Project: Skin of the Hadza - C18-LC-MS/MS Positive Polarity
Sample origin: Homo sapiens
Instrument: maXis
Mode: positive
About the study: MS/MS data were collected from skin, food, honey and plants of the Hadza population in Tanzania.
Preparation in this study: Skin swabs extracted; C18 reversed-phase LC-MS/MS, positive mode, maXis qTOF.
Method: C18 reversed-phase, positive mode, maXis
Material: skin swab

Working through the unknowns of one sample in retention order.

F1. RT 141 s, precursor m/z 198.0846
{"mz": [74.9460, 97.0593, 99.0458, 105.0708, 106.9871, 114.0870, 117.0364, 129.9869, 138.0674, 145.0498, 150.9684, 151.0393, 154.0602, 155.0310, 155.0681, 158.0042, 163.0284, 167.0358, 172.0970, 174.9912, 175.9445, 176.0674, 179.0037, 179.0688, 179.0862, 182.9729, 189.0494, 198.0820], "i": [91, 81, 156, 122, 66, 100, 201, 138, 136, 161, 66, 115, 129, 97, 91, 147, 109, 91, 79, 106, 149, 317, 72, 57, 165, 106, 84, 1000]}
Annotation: Not annotated.

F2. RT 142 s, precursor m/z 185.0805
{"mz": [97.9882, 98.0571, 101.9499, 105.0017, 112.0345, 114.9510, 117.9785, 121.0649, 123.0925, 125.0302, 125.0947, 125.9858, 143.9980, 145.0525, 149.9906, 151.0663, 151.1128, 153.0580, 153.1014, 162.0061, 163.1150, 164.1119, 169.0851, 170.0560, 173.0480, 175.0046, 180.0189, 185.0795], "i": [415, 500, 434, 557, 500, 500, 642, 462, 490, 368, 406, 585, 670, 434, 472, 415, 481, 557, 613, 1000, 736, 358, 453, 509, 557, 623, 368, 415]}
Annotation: Tentative composition C9H13O4+. A better scan would help confirm this. Some main peaks are unassigned, so the spectrum may be mixed.

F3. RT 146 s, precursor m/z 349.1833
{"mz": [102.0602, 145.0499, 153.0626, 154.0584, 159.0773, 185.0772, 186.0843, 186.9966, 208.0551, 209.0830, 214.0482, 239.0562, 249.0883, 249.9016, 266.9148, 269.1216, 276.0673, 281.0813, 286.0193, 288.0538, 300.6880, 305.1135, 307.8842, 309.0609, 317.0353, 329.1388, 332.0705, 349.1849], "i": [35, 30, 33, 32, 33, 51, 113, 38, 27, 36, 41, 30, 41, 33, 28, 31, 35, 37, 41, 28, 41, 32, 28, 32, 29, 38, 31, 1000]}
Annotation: Tentative composition C14H30NaO8+. This ion alone may not settle the call.

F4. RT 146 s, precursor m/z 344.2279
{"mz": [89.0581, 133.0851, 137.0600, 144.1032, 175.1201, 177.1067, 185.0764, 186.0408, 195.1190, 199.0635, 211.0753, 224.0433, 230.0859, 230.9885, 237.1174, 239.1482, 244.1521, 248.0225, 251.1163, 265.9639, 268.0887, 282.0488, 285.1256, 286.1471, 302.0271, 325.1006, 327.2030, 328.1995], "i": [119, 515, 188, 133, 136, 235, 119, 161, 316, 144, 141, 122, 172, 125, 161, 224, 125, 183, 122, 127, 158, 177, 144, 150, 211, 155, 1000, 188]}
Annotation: Losses from the precursor: NH3 to 327.2030. Low-mass fragments fit 144.1032 C7H14NO2+.

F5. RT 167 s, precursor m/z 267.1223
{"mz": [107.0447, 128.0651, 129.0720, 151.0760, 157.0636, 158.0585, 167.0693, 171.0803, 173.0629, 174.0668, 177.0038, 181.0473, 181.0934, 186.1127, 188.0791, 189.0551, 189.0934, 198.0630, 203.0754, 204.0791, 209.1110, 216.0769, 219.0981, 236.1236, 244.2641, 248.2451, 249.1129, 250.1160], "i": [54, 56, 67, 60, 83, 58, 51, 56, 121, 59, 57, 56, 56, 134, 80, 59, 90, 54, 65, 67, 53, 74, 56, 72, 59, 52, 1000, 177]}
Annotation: Tentative composition C14H19O5+.
Fragment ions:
- m/z 151.0760 C9H11O2+
- m/z 167.0693 C9H11O3+
- m/z 171.0803 C12H11O+ loss of C2H8O4
- m/z 189.0551 C11H9O3+ loss of C3H10O2
- m/z 249.1129 C14H17O4+ loss of H2O

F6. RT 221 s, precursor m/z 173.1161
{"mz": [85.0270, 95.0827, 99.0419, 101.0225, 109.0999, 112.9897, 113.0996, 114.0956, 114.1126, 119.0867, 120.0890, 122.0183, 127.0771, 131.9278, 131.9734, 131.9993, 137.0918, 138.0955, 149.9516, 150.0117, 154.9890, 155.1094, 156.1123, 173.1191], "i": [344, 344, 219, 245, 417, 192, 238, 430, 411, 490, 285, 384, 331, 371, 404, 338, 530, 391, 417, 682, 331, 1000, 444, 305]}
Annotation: The ion is C9H17O3+. A better scan would help confirm this. Some main peaks are unassigned, so the spectrum may be mixed.

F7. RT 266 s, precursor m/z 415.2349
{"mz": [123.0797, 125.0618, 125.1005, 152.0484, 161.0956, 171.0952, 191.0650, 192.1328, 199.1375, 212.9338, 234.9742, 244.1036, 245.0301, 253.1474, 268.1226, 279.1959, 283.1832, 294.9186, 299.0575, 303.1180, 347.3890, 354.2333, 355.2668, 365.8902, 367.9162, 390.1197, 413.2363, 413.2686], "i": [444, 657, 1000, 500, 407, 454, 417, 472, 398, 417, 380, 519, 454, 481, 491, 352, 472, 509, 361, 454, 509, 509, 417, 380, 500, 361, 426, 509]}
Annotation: Tentative composition C21H35O8+. This ion alone may not settle the call. Some main peaks are unassigned, so the spectrum may be mixed.

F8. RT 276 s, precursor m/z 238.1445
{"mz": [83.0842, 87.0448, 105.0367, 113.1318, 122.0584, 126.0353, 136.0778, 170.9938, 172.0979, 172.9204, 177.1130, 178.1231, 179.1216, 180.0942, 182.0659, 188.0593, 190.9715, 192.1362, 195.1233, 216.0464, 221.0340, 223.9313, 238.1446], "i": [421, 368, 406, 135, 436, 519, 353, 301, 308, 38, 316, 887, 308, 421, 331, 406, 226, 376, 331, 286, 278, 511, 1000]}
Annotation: Likely formula C13H19NO3 ([M+H]+, ion C13H20NO3+). Some main peaks are unassigned, so the spectrum may be mixed.

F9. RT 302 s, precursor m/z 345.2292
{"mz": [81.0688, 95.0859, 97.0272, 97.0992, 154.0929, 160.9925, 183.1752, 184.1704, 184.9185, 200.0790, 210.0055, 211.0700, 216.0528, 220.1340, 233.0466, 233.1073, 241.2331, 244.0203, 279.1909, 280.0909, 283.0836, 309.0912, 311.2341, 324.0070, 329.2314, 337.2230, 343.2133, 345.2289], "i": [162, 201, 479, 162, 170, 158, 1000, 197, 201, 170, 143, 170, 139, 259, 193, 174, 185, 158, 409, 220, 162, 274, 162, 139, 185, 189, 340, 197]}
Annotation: Tentative composition C18H33O6+. Some main peaks are unassigned, so the spectrum may be mixed.

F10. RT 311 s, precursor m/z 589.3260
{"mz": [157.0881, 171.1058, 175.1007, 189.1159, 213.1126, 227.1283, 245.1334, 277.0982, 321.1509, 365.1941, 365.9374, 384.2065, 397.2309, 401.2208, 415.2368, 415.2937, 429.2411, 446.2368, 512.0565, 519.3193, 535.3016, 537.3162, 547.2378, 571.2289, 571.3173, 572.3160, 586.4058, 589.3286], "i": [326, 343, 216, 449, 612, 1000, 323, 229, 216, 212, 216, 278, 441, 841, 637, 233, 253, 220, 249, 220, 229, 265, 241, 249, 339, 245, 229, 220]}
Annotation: Losses from the precursor: H2O to 571.3173. Tentative formulas, best first: C30H45N4O8+ (80% of fragment height).

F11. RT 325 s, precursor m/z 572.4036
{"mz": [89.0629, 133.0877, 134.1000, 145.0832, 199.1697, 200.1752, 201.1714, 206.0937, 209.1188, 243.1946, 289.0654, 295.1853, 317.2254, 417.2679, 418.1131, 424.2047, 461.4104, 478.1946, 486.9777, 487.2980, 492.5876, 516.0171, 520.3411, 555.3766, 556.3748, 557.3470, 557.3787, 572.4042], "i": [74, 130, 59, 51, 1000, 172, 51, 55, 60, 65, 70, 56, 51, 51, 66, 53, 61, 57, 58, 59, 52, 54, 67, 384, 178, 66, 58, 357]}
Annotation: Tentative composition C27H58NO11+. This spectrum alone may not be enough to confirm it.
Fragment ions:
- m/z 133.0877 C6H13O3+
- m/z 199.1697 C12H23O2+
- m/z 209.1188 C12H17O3+
- m/z 243.1946 C14H27O3+
- m/z 555.3766 C27H55O11+ loss of NH3
- m/z 556.3748 C26H54NO11+ loss of CH4
- m/z 572.4042 C27H58NO11+ precursor

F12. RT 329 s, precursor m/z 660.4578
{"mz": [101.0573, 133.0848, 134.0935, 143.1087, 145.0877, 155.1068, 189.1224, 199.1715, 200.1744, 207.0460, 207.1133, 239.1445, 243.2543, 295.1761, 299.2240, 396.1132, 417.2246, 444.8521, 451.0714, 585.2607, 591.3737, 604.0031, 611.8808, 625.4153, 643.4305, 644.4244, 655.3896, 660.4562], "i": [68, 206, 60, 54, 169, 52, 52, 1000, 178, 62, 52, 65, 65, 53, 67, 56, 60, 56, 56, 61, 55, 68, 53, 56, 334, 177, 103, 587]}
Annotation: Losses from the precursor: NH3 to 643.4305. Tentative formulas, best first: C37H62N3O7+ (71% of fragment height).

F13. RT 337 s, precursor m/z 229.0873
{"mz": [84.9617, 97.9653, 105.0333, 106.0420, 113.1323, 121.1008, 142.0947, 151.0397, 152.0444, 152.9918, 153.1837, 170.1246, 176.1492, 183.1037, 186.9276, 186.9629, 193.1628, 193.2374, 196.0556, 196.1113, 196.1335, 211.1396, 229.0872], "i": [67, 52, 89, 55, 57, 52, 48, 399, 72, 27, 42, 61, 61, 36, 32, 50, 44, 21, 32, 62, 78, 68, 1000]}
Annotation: Likely formula C14H12O3 ([M+H]+, ion C14H13O3+).

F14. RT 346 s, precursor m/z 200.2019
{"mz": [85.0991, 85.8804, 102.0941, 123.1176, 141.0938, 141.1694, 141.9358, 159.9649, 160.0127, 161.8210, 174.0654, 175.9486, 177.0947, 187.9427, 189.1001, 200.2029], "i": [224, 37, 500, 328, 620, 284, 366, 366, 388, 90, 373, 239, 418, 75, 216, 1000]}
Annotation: Tentative composition C12H26NO+. Some main peaks are unassigned, so the spectrum may be mixed.

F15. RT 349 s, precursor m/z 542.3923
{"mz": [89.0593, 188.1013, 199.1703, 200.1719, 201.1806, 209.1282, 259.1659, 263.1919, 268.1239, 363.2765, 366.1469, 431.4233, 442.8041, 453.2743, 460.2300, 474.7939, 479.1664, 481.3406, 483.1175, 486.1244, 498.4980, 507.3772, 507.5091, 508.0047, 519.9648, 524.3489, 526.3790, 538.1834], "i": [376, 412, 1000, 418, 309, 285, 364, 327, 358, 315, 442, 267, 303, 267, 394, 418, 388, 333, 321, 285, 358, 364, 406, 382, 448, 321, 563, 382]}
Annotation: Low-mass fragments fit 89.0593 C4H9O2+. Possible markers: 89.0593 (polyethylene glycol unit).

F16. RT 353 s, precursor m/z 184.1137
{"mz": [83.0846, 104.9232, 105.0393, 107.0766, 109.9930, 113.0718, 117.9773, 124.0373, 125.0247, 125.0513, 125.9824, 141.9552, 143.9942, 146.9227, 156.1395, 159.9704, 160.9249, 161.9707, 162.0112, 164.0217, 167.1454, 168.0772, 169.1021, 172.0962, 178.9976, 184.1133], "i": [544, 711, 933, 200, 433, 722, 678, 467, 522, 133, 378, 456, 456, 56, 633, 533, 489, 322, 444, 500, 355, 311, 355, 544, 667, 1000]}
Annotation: Low-mass fragments fit 169.1021 C13H13+, 83.0846 C6H11+.

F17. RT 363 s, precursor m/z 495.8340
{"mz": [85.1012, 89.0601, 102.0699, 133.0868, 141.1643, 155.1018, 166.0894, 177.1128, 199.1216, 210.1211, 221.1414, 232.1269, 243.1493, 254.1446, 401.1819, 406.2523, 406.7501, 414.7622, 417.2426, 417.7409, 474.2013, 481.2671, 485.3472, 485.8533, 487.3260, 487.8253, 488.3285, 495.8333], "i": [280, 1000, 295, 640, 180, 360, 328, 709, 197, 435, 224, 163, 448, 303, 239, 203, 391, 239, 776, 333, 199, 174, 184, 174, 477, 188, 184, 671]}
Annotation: Low-mass fragments fit 141.1643 C10H21+, 89.0601 C4H9O2+, 85.1012 C6H13+. Possible markers: 89.0601 (polyethylene glycol unit).

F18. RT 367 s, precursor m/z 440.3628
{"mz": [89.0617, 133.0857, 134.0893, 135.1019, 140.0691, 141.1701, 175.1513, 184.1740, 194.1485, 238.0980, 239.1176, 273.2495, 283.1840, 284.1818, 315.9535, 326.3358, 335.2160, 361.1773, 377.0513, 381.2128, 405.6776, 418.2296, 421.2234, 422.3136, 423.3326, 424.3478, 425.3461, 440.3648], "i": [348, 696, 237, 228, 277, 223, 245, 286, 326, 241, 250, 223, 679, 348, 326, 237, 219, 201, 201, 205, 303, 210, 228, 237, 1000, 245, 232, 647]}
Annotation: Low-mass fragments fit 135.1019 C6H15O3+.

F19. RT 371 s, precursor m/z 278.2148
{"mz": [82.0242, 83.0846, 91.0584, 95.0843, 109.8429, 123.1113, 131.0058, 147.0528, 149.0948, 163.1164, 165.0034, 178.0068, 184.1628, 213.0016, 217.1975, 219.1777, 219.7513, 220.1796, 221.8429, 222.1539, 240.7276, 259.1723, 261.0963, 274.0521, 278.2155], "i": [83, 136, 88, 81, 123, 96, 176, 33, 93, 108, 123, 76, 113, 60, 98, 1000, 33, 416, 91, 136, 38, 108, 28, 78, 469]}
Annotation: Tentative composition C17H28NO2+. A better scan would help confirm this. Some main peaks are unassigned, so the spectrum may be mixed.
